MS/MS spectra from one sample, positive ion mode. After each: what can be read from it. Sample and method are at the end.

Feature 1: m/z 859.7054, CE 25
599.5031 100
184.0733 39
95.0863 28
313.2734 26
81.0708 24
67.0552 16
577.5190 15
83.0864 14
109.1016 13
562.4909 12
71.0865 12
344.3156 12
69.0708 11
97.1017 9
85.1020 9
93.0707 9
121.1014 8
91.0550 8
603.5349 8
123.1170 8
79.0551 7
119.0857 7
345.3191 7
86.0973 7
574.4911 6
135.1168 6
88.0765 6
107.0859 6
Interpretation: By mass alone: 95.0863 C7H11+, 83.0864 C6H11+, 81.0708 C6H9+.

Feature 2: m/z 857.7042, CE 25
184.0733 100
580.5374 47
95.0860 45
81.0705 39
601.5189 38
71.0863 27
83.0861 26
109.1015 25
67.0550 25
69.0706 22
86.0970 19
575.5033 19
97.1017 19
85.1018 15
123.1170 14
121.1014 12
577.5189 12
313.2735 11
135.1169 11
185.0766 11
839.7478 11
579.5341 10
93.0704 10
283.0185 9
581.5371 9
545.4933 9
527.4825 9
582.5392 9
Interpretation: By mass alone: 95.0860 C7H11+, 81.0705 C6H9+, 71.0863 C5H11+.

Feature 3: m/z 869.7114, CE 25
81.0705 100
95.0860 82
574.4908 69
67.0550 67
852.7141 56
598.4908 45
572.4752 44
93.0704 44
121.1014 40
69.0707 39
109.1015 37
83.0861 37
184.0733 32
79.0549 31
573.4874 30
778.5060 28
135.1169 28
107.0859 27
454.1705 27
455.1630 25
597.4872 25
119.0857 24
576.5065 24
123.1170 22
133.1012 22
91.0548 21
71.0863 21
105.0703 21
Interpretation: By mass alone: 95.0860 C7H11+, 81.0705 C6H9+, 67.0550 C5H7+.

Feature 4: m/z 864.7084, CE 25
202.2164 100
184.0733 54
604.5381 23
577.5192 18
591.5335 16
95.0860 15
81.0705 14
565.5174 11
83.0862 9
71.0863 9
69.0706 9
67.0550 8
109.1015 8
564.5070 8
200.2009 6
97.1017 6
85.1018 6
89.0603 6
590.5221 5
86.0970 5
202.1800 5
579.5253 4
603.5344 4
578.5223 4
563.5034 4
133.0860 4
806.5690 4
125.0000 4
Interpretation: By mass alone: 95.0860 C7H11+, 83.0862 C6H11+, 81.0705 C6H9+.

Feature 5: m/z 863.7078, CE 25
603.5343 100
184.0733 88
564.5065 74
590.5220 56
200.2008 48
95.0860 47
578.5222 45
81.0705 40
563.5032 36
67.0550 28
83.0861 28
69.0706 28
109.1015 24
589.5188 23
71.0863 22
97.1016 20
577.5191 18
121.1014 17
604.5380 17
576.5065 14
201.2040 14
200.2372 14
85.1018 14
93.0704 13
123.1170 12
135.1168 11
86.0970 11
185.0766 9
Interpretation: By mass alone: 95.0860 C7H11+, 81.0705 C6H9+, 67.0550 C5H7+.

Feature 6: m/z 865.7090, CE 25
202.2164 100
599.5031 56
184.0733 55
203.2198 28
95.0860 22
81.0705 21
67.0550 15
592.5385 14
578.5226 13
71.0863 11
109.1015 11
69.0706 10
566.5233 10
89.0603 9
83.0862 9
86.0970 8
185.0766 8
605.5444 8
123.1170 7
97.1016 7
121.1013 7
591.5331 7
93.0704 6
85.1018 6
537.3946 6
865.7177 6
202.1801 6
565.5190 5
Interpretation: By mass alone: 95.0860 C7H11+, 81.0705 C6H9+, 67.0550 C5H7+.

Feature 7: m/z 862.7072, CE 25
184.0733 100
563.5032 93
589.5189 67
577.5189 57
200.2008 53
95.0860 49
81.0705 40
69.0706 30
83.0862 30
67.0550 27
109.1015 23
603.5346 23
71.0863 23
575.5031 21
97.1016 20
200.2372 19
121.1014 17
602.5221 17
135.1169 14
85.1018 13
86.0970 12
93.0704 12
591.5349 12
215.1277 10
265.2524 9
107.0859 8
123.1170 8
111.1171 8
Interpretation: By mass alone: 95.0860 C7H11+, 81.0705 C6H9+, 69.0706 C5H9+.

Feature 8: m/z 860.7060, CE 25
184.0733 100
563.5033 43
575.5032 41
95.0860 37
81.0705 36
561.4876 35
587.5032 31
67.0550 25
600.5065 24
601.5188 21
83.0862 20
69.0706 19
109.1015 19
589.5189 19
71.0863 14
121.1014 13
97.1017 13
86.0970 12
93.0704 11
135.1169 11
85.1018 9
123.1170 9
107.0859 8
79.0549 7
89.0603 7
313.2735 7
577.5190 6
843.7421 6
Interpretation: By mass alone: 95.0860 C7H11+, 81.0705 C6H9+, 67.0550 C5H7+.

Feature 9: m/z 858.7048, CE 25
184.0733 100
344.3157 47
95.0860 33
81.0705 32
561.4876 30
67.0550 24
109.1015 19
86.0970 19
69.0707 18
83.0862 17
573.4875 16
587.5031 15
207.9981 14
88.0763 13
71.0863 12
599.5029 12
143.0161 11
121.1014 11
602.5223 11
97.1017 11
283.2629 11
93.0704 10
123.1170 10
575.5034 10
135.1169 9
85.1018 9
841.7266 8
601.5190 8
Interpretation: By mass alone: 95.0860 C7H11+, 81.0705 C6H9+, 67.0550 C5H7+.

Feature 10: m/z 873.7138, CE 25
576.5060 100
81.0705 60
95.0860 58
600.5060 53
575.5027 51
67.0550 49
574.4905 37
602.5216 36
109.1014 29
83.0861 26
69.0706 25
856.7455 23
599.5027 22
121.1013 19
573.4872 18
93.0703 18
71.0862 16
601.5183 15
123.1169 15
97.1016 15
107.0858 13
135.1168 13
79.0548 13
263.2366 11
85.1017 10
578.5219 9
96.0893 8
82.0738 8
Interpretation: By mass alone: 95.0860 C7H11+, 81.0705 C6H9+, 67.0550 C5H7+.

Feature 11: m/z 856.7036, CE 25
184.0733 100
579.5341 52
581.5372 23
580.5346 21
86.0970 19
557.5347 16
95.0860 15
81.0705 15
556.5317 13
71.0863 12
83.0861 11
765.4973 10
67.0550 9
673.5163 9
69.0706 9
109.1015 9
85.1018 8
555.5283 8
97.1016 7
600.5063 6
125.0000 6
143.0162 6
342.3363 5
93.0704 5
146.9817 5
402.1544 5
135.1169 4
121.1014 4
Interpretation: By mass alone: 95.0860 C7H11+, 86.0970 C5H12N+, 81.0705 C6H9+.

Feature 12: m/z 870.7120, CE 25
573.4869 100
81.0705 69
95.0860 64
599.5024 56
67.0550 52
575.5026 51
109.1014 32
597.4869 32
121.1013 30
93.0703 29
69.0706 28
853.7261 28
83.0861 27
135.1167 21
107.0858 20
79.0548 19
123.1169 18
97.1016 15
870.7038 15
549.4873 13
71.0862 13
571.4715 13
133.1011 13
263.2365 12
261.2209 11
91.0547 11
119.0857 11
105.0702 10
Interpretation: By mass alone: 95.0860 C7H11+, 81.0705 C6H9+, 67.0550 C5H7+.

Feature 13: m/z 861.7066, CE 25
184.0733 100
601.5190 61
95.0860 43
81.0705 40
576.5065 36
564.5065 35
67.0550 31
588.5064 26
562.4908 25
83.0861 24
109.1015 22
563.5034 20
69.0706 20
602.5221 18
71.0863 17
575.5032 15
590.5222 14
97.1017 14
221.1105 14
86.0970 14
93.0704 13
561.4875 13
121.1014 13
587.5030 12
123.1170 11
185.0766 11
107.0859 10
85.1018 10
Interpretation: By mass alone: 95.0860 C7H11+, 81.0705 C6H9+, 67.0550 C5H7+.

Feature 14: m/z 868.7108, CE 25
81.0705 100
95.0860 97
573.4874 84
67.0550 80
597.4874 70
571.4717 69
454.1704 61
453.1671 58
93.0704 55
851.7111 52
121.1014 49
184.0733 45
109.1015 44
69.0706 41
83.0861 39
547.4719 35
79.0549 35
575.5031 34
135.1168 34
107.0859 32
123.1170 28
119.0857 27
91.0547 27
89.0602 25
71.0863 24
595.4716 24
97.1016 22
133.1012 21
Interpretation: By mass alone: 95.0860 C7H11+, 81.0705 C6H9+, 67.0550 C5H7+.

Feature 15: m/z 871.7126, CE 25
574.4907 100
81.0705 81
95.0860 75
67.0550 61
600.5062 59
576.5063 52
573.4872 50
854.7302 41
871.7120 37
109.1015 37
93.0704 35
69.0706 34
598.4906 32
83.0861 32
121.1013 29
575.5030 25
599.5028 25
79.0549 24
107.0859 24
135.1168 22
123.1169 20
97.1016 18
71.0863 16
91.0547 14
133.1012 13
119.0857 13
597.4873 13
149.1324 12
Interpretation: By mass alone: 95.0860 C7H11+, 81.0705 C6H9+, 67.0550 C5H7+.

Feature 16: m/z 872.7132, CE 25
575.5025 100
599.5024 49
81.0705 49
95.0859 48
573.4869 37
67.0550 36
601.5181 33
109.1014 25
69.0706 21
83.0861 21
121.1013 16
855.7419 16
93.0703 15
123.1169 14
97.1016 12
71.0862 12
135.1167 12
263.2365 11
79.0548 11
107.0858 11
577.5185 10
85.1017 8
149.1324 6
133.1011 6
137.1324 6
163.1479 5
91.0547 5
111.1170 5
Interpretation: By mass alone: 95.0859 C7H11+, 81.0705 C6H9+, 67.0550 C5H7+.

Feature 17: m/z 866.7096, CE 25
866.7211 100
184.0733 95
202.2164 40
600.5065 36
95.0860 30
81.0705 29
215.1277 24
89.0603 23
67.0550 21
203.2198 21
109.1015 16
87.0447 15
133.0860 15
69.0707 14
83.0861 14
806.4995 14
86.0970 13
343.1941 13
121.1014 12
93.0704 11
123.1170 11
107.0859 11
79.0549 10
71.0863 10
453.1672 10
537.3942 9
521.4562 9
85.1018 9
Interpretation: By mass alone: 95.0860 C7H11+, 89.0603 C4H9O2+, 81.0705 C6H9+. Commonly read as 89.0603 (polyethylene glycol unit), though other structures fit.

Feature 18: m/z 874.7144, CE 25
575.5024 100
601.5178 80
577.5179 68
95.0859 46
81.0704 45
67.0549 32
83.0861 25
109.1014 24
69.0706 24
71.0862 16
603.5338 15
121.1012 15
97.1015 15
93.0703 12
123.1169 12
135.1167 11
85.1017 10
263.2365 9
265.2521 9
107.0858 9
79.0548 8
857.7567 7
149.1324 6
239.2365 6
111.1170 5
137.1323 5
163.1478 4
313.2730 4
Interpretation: Ion formula probably C53H96NO8+. This spectrum alone may not be enough to confirm it. Confidence 0.76.

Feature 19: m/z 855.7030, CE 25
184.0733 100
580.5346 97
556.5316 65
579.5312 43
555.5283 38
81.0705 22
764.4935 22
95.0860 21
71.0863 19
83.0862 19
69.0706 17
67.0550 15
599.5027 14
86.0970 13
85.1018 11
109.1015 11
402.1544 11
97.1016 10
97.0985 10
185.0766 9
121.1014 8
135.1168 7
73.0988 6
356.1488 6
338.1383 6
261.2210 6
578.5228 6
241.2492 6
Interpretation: By mass alone: 95.0860 C7H11+, 81.0705 C6H9+, 71.0863 C5H11+.

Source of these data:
Species: Mus musculus
Mass spectrometer: Thermo Q Exactive Plus Orbitrap
Treatment: 500 nm polystyrene microplastic
Time: 12 weeks
Dose: 100 mg/kg body weight weekly
Material: liver
Run details: sample source: Liver; condition: 500 nm
Dataset: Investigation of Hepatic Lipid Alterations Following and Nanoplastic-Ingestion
